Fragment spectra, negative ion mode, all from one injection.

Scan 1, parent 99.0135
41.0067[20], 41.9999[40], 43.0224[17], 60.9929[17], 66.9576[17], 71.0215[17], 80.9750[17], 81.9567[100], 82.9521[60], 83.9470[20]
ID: Reads as inorganic or metal-containing ion. A better scan would help confirm this. (p = 0.75). Retention time: 67 s.

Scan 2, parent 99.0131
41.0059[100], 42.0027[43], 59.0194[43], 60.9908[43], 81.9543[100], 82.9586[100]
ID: Reads as inorganic or metal-containing ion. A better scan would help confirm this. (p = 0.78). Retention time: 61 s.

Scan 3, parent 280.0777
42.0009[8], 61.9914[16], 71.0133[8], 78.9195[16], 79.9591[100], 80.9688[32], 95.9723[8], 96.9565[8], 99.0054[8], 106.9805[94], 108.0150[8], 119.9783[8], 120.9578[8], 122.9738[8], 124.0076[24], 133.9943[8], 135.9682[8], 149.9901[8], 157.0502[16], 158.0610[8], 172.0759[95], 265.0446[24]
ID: Formula candidates: C9H18N3O3S2- (66% of fragment height). Fragments with one fitting formula: 71.0133 C3H3O2-. Retention time: 61 s.

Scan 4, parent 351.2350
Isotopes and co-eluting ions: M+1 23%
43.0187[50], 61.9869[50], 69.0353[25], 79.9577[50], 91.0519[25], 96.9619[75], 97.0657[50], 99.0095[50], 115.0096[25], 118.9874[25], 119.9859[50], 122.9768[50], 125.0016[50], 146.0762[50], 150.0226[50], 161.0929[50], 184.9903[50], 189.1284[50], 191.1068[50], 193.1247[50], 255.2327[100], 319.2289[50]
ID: Fragments with one fitting formula: 161.0929 C6H13N2O3-, 43.0187 C2H3O-. Retention time: 67 s.

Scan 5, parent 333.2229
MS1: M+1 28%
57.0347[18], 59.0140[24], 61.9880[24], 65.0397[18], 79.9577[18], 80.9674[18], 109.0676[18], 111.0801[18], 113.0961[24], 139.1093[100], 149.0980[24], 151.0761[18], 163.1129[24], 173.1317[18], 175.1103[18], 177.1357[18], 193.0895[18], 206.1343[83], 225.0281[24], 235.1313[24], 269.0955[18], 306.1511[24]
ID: Fragments with one fitting formula: 59.0140 C2H3O2-, 57.0347 C3H5O-. Retention time: 65 s.

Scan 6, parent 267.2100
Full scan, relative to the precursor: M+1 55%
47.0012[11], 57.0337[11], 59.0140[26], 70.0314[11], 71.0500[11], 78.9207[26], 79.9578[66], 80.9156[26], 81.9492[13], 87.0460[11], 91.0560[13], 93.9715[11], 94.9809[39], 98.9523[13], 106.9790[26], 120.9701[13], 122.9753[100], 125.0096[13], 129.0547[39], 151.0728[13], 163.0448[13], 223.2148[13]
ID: Fragments with one fitting formula: 87.0460 C4H7O2-, 70.0314 C3H4NO-, 59.0140 C2H3O2-, 57.0337 C3H5O-. Retention time: 59 s.

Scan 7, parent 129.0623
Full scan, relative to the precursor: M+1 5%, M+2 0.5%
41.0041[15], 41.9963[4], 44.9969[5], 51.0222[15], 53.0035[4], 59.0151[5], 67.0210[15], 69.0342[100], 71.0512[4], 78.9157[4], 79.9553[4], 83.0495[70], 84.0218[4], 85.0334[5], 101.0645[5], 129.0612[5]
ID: Not annotated. Retention time: 61 s.

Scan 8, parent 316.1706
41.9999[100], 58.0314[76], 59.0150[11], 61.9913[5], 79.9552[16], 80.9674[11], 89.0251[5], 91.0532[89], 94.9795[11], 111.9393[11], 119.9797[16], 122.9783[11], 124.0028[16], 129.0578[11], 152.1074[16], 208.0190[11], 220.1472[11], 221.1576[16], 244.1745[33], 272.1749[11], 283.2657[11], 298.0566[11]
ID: Fragments with one fitting formula: 89.0251 C3H5O3-, 59.0150 C2H3O2-, 58.0314 C2H4NO-. Retention time: 66 s.

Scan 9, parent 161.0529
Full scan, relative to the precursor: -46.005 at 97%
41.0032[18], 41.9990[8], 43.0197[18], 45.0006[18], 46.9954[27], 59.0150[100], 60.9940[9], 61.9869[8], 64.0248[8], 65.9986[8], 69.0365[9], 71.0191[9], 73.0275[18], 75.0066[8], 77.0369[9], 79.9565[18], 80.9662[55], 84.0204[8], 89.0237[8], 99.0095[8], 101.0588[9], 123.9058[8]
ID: No annotation. Retention time: 66 s.

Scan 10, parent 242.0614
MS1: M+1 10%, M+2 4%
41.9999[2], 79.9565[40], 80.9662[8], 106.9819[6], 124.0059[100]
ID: Formula candidates: C9H12N3O3S- (100% of fragment height). Retention time: 62 s.

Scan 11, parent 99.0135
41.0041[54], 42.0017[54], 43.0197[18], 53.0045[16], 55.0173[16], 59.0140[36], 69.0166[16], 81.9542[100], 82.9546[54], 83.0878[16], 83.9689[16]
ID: Reads as inorganic or metal-containing ion. A better scan would help confirm this. (p = 0.78). Retention time: 66 s.

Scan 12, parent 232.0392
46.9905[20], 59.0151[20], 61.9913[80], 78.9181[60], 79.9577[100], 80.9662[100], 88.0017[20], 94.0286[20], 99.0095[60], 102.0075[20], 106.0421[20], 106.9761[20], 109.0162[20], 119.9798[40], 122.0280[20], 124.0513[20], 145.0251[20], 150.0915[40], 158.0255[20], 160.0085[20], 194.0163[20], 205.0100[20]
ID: Fragments with one fitting formula: 59.0151 C2H3O2-. Retention time: 62 s.

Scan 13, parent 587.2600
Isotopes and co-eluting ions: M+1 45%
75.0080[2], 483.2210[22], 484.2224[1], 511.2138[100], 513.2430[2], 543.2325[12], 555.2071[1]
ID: Formula candidates: C30H39N2O10- (95% of fragment height). Retention time: 64 s.

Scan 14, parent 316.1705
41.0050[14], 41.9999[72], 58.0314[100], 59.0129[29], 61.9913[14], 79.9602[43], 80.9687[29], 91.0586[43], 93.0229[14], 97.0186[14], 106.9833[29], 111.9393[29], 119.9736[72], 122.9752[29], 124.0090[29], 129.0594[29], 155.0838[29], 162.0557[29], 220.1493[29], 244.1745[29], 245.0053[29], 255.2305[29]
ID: Fragments with one fitting formula: 59.0129 C2H3O2-, 58.0314 C2H4NO-, 41.0050 C2HO-. Retention time: 65 s.

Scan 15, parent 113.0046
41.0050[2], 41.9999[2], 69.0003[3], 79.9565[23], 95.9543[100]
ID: Reads as inorganic or metal-containing ion. (p = 0.80). Retention time: 64 s.

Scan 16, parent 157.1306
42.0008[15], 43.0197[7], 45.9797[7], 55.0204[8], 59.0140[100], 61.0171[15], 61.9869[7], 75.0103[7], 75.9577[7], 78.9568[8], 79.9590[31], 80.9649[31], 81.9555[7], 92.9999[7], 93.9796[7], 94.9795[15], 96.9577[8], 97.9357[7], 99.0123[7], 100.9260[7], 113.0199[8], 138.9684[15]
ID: No confident match or formula. Retention time: 67 s.

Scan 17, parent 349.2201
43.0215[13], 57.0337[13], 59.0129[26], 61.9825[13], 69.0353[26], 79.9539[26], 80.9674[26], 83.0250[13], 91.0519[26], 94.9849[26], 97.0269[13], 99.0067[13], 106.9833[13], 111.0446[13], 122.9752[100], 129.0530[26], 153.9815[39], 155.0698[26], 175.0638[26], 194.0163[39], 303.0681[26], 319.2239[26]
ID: Fragments with one fitting formula: 83.0250 C3H3N2O-, 59.0129 C2H3O2-, 57.0337 C3H5O-. Retention time: 65 s.

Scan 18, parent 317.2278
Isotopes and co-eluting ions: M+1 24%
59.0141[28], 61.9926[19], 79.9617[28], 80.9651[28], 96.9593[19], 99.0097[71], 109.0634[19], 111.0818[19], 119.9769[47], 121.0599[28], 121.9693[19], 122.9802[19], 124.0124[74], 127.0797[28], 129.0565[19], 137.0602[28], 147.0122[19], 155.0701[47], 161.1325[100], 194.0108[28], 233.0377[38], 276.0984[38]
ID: Fragments with one fitting formula: 99.0097 C4H3O3-, 59.0141 C2H3O2-. Retention time: 64 s.

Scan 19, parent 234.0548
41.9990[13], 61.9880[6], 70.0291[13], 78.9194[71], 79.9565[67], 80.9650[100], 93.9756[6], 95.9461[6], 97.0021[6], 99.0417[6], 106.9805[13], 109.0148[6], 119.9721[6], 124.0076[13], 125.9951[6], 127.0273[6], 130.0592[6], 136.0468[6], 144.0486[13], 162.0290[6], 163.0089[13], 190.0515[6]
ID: Fragments with one fitting formula: 70.0291 C3H4NO-. Retention time: 59 s.

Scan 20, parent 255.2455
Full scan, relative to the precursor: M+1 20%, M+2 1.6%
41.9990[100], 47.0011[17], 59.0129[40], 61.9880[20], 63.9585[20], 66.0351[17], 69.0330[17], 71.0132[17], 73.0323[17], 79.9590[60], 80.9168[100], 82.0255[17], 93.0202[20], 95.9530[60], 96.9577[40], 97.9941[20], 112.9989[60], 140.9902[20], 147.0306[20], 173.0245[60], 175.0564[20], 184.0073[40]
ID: No confident match or formula. Retention time: 64 s.

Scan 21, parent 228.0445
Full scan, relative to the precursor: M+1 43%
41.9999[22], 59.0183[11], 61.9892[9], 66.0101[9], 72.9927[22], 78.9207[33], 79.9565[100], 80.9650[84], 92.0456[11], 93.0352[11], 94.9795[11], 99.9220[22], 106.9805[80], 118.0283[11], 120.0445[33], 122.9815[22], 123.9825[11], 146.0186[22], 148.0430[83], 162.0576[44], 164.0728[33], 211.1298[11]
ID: Fragments with one fitting formula: 72.9927 C2HO3-. Retention time: 59 s.

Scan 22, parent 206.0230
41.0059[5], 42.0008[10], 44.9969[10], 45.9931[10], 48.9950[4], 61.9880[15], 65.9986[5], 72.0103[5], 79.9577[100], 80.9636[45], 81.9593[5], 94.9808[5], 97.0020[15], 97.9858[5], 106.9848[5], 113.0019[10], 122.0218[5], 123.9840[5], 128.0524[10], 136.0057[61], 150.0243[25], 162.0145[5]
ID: Fragments with one fitting formula: 72.0103 C2H2NO2-. Retention time: 67 s.

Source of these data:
Species: Haliotis discus hannai
Acquired on: ABI Sciex 5600 TripleTOF
Study design: Juvenile Pacific abalone were acclimated at 10 °C or 30 °C for 62 days, then exposed to acute 31 °C heat stress. Hepatopancreas metabolomes were compared before and after heat exposure to study metabolic adaptation to heat.
Acclimation: 30 °C for 62 days
Material: hepatopancreas
Method: negative ion mode, HILIC
Treatment: 31 °C acute heat for 3 hours
Sample metadata: heat exposure: group H exposure to 31°C for 3hours
Data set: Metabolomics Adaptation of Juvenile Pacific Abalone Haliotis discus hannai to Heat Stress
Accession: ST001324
